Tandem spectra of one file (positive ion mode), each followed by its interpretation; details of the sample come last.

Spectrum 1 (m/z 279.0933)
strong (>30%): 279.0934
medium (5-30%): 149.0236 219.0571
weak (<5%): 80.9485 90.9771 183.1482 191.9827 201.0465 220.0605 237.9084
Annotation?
Best ion formula, uncertain: C18H16OP+. Observed at 9.0 min.

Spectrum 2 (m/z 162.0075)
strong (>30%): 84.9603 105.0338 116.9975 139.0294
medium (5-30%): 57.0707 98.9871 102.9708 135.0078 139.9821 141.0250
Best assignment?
Probably not a sample metabolite as such: calcium adduct ion, CaC4H7N2ONa+. Confidence 0.51. Observed at 9.0 min.

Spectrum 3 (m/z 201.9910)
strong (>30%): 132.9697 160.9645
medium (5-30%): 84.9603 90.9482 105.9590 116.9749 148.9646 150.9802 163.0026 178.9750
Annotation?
Likely inorganic or metal-containing ion. Confidence 0.80. Observed at 9.0 min.

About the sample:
MS platform: Q Exactive
Study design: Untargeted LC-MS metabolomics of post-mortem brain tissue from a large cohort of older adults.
Run details: run type: standard; material: standard mix
Study: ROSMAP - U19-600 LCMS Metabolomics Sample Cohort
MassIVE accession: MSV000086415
